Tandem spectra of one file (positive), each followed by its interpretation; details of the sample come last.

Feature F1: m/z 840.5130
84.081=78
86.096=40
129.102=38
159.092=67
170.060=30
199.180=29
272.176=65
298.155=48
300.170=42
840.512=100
By mass alone: 159.092 C10H11N2+, 86.096 C5H12N+, 84.081 C5H10N+. Eluted at 4.1 min.

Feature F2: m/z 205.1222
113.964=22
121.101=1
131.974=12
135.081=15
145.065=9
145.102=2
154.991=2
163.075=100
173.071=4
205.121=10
Mass differences fit C3H6 to 163.075. Assigned ions: 163.075 C10H11O2+, 145.065 C10H9O+, 135.081 C9H11O+. Ion formula probably C13H17O2+. Eluted at 4.2 min.

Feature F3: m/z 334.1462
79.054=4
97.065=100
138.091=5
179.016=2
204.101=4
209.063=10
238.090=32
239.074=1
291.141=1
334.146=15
Ion C18H24NO3S+, likely [M+H]+ of C18H23NO3S; structure open. Eluted at 5.1 min.

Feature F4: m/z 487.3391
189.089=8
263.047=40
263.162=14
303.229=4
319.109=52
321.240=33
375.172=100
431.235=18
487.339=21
Ion formula probably C25H52KO6+. Another ion of the same compound would help confirm this. Much of the strong signal is not assigned to this ion. Eluted at 6.5 min.

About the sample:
Source: Homo sapiens
Mass spectrometer: Q Exactive
Preparation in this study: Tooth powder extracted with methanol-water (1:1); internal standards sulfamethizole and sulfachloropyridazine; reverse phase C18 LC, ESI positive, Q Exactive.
Clinical group: no disease reported
Material: tooth powder
Extract: methanol-water (1:1)
Method: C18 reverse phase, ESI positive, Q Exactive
Data set: phase2 1000 teeth
Keywords: Teeth, Stains
MassIVE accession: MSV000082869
